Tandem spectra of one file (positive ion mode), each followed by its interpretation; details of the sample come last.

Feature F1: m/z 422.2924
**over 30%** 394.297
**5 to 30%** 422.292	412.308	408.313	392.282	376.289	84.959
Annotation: Neutral losses: CO to 394.297, CH2O to 392.282. Eluted at 890 s.

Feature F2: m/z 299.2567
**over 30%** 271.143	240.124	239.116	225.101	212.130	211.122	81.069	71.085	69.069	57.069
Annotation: The ion is C18H35O3+. Eluted at 871 s.

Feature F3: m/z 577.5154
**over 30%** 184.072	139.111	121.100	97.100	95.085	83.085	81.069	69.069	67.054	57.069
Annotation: Small ions: 139.111 C9H15O+, 121.100 C9H13+, 97.100 C7H13+, 95.085 C7H11+, 83.085 C6H11+, 81.069 C6H9+, 69.069 C5H9+, 67.054 C5H7+, 57.069 C4H9+. Eluted at 859 s.

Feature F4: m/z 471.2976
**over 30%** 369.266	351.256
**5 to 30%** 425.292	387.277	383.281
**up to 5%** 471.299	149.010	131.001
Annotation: Ranked ion formulas (unconfirmed): C22H49O6P2+ 0.44; C23H43N4O4S+ 0.12. Eluted at 892 s.

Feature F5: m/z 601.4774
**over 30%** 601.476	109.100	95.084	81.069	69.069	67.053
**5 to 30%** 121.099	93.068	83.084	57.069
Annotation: Best ion formula, uncertain: C36H66NaO5+. Eluted at 883 s.
Assigned peaks: m/z 601.476 C36H66NaO5+ (precursor); m/z 121.099 C9H13+; m/z 109.100 C8H13+; m/z 95.084 C7H11+; m/z 93.068 C7H9+; m/z 83.084 C6H11+; m/z 81.069 C6H9+; m/z 69.069 C5H9+; m/z 67.053 C5H7+; m/z 57.069 C4H9+

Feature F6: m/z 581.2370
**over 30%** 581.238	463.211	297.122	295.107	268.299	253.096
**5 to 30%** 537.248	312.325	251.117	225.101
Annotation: C33H33N4O6+; most likely C33H32N4O6 as [M+H]+. No structure assigned. Likely class: Tetrapyrroles and derivatives. Eluted at 887 s.
Assigned peaks: m/z 581.238 C33H33N4O6+ (precursor); m/z 463.211 C31H29NO3+•; m/z 297.122 C17H17N2O3+; m/z 253.096 C15H13N2O2+; m/z 225.101 C14H13N2O+

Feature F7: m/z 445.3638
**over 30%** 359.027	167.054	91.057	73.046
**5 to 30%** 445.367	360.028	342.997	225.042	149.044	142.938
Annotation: Small ions: 149.044 C5H9O5+. Eluted at 856 s.

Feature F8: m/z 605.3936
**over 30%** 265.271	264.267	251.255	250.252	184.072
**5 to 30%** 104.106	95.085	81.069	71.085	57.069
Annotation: Small ions: 104.106 C5H14NO+, 95.085 C7H11+, 81.069 C6H9+, 71.085 C5H11+, 57.069 C4H9+. Eluted at 866 s.

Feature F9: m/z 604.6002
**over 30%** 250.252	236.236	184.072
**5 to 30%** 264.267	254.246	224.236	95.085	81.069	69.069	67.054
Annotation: Small ions: 95.085 C7H11+, 81.069 C6H9+, 69.069 C5H9+, 67.054 C5H7+. Eluted at 871 s.

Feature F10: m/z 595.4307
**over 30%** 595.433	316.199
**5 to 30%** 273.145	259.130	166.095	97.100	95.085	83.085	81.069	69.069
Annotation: Small ions: 97.100 C7H13+, 95.085 C7H11+, 83.085 C6H11+, 81.069 C6H9+, 69.069 C5H9+. Ranked ion formulas (unconfirmed): C36H60NaO5+ 0.24. Eluted at 855 s.

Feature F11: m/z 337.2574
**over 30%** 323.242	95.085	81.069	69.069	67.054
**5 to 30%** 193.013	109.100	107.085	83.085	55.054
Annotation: Best ion formula, uncertain: C17H37O6+. Eluted at 856 s.
Assigned peaks: m/z 109.100 C8H13+; m/z 107.085 C8H11+; m/z 95.085 C7H11+; m/z 83.085 C6H11+; m/z 81.069 C6H9+; m/z 69.069 C5H9+; m/z 67.054 C5H7+; m/z 55.054 C4H7+

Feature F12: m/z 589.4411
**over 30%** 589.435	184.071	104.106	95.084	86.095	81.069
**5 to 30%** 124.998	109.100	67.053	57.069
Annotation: Small ions: 81.069 C6H9+, 67.053 C5H7+, 57.069 C4H9+. Eluted at 885 s.

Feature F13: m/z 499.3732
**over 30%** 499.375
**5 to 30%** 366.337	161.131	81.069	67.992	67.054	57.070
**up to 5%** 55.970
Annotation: Best ion formula, uncertain: C30H52NaO4+. Eluted at 868 s.
Assigned peaks: m/z 499.375 C30H52NaO4+ (precursor); m/z 161.131 C12H17+; m/z 81.069 C6H9+; m/z 67.054 C5H7+; m/z 57.070 C4H9+

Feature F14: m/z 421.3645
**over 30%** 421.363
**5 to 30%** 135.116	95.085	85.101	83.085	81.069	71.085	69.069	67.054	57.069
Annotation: The ion is C27H49O3+. A better scan would help confirm this. Eluted at 861 s.
Assigned peaks: m/z 421.363 C27H49O3+ (precursor); m/z 135.116 C10H15+; m/z 95.085 C7H11+; m/z 85.101 C6H13+; m/z 83.085 C6H11+; m/z 81.069 C6H9+; m/z 71.085 C5H11+; m/z 69.069 C5H9+; m/z 67.054 C5H7+; m/z 57.069 C4H9+

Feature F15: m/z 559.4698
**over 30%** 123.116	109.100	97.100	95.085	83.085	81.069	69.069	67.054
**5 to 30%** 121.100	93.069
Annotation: Best ion formula, uncertain: C36H63O4+. Eluted at 863 s.
Assigned peaks: m/z 123.116 C9H15+; m/z 121.100 C9H13+; m/z 109.100 C8H13+; m/z 97.100 C7H13+; m/z 95.085 C7H11+; m/z 93.069 C7H9+; m/z 83.085 C6H11+; m/z 81.069 C6H9+; m/z 69.069 C5H9+; m/z 67.054 C5H7+

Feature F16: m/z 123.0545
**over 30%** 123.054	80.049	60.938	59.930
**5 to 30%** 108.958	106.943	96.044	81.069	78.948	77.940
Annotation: [M+H]+ of C6H6N2O: Nicotinamide, NC(=O)c1cccnc1. Eluted at 862 s.

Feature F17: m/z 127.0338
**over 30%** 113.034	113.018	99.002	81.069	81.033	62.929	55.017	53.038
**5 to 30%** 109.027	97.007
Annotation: Neutral losses: C2H4 to 99.002. Small ions: 53.038 C4H5+. Eluted at 858 s.

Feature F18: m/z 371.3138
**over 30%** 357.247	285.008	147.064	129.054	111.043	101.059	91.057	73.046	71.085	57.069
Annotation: Tentatively Di(2-ethylhexyl) adipate, CCCCC(CC)COC(=O)CCCCC(=O)OCC(CC)CCCC (C22H42O4, [M+H]+). Eluted at 869 s.
Candidates for C22H42O4 [M+H]+, with the chance of each: Di(2-ethylhexyl) adipate, CCCCC(CC)COC(=O)CCCCC(=O)OCC(CC)CCCC (0.59); Dioctyl adipate, CCCCCCCCOC(=O)CCCCC(=O)OCCCCCCCC (0.13); not listed (0.28)
Assigned peaks: m/z 147.064 C6H11O4+; m/z 129.054 C6H9O3+; m/z 111.043 C6H7O2+; m/z 101.059 C5H9O2+; m/z 71.085 C5H11+; m/z 57.069 C4H9+

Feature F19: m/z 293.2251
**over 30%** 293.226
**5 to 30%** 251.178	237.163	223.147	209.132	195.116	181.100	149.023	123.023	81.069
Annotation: Best ion formula, uncertain: C22H29+. Eluted at 881 s.
Assigned peaks: m/z 293.226 C22H29+ (precursor); m/z 251.178 C19H23+ loss of C3H6; m/z 209.132 C16H17+ loss of C6H12; m/z 195.116 C15H15+ loss of C7H14; m/z 181.100 C14H13+ loss of C8H16; m/z 81.069 C6H9+

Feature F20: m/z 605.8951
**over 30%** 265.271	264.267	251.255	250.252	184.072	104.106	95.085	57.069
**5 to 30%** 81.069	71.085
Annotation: Small ions: 104.106 C5H14NO+, 95.085 C7H11+, 81.069 C6H9+, 71.085 C5H11+, 57.069 C4H9+. Eluted at 866 s.

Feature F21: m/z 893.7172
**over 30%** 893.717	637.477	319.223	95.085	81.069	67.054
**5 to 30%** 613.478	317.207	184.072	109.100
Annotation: Small ions: 109.100 C8H13+, 95.085 C7H11+, 81.069 C6H9+, 67.054 C5H7+. Eluted at 884 s.

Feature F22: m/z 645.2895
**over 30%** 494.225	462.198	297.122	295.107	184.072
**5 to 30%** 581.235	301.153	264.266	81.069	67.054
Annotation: Small ions: 81.069 C6H9+, 67.054 C5H7+. Eluted at 878 s.

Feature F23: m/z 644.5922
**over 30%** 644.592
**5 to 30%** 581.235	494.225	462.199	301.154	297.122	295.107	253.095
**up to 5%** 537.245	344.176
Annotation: Best ion formula, uncertain: C40H79NNaO3+. This ion alone may not settle the call. Eluted at 890 s.

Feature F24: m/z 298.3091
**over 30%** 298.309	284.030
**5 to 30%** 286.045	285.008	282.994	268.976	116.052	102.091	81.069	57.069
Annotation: Best ion formula, uncertain: C19H40NO+. Eluted at 860 s.

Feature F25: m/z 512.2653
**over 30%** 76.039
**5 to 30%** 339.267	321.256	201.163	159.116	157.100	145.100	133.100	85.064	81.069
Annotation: C26H42NO7S+; most likely C26H41NO7S as [M+H]+. No structure assigned. Likely class: Steroids and steroid derivatives. Eluted at 887 s.
Candidates, with the chance of each: CC(CCC(=O)NCC(=O)O)C1CCC2C3CC=C4CC(OS(=O)(=O)O)CCC4(C)C3CCC12C as [M+H]+ (0.14); CC(CCC(=O)NCC(=O)O)C1CCC2C3C(O)CC4CC(OS(=O)(=O)O)CCC4(C)C3CCC12C as [M+H-H2O]+ (0.05); not listed (0.81)
Assigned peaks: m/z 339.267 C24H35O+ loss of C2H7NO6S; m/z 321.256 C24H33+ loss of C2H9NO7S; m/z 201.163 C15H21+; m/z 159.116 C12H15+; m/z 157.100 C12H13+; m/z 145.100 C11H13+; m/z 133.100 C10H13+; m/z 85.064 C5H9O+; m/z 81.069 C6H9+; m/z 76.039 C2H6NO2+

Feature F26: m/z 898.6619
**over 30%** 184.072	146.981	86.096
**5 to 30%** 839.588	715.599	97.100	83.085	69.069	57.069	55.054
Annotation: Small ions: 97.100 C7H13+, 86.096 C5H12N+, 83.085 C6H11+, 69.069 C5H9+, 57.069 C4H9+, 55.054 C4H7+. Eluted at 886 s.

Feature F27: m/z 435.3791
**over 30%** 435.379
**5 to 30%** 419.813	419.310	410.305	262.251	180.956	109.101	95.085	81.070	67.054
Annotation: Small ions: 109.101 C8H13+, 95.085 C7H11+, 81.070 C6H9+, 67.054 C5H7+. Eluted at 879 s.

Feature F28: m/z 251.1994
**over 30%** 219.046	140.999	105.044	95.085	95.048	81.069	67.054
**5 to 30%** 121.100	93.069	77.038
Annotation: C16H27O2+; most likely C16H26O2 as [M+H]+. No structure assigned. Eluted at 857 s.
Assigned peaks: m/z 121.100 C9H13+ loss of C7H14O2; m/z 95.085 C7H11+ loss of C9H16O2; m/z 95.048 C6H7O+ loss of C10H20O; m/z 93.069 C7H9+ loss of C9H18O2; m/z 81.069 C6H9+ loss of C10H18O2; m/z 77.038 C6H5+ loss of C10H22O2; m/z 67.054 C5H7+ loss of C11H20O2

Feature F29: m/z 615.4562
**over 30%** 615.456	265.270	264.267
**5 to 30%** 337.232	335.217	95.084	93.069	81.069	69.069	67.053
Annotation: C36H64NaO6+; most likely C36H64O6 as [M+Na]+. No structure assigned. A better scan would help confirm this. Eluted at 861 s.
Assigned peaks: m/z 615.456 C36H64NaO6+ (precursor); m/z 337.232 C18H34NaO4+; m/z 335.217 C18H32NaO4+; m/z 95.084 C7H11+; m/z 93.069 C7H9+; m/z 81.069 C6H9+; m/z 69.069 C5H9+; m/z 67.053 C5H7+

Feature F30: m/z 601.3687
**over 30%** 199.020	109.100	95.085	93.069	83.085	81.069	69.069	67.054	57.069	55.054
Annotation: Small ions: 109.100 C8H13+, 95.085 C7H11+, 93.069 C7H9+, 83.085 C6H11+, 81.069 C6H9+, 69.069 C5H9+, 67.054 C5H7+, 57.069 C4H9+, 55.054 C4H7+. Ranked ion formulas (unconfirmed): C33H54NaO8+ 0.35. Eluted at 872 s.

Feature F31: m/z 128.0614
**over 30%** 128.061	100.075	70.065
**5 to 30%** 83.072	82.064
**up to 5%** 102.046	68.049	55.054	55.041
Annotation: No annotation. Eluted at 881 s.

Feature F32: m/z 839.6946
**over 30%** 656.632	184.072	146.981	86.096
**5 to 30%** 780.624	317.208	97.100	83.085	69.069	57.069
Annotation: A weak lead: SM 42:0;O2, C47H97N2O6P, [M+Na]+. Eluted at 885 s.
Assigned peaks: m/z 146.981 C2H5NaO4P+; m/z 97.100 C7H13+; m/z 86.096 C5H12N+; m/z 83.085 C6H11+; m/z 69.069 C5H9+; m/z 57.069 C4H9+

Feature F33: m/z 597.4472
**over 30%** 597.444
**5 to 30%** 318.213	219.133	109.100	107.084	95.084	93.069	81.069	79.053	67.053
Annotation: C36H62NaO5+; most likely C36H62O5 as [M+Na]+. No structure assigned. Eluted at 861 s.
Candidates for C36H62O5 [M+Na]+, with the chance of each: CCCCCC=CCC=CCCCCCCCC(=O)OOOC(=O)CCCCCCCC=CCC=CCCCCC (0.07); CCC=CCC=CCC(O)CCCCCCCCC(=O)OC(CC=CCC=CCC)CCCCCCCCC(=O)O (0.03); not listed (0.90)
Assigned peaks: m/z 597.444 C36H62NaO5+ (precursor); m/z 109.100 C8H13+; m/z 107.084 C8H11+; m/z 95.084 C7H11+; m/z 93.069 C7H9+; m/z 81.069 C6H9+; m/z 79.053 C6H7+; m/z 67.053 C5H7+

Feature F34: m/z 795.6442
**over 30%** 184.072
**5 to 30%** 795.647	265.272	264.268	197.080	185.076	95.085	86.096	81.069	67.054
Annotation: Small ions: 95.085 C7H11+, 86.096 C5H12N+, 81.069 C6H9+, 67.054 C5H7+. Eluted at 887 s.

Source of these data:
Species: Homo sapiens
Acquired on: Orbitrap Fusion Lumos
Method: C18 HSS T3, positive mode
Material: plasma (NIST SRM 1950)
Extract: cold ethanol protein precipitation
Title: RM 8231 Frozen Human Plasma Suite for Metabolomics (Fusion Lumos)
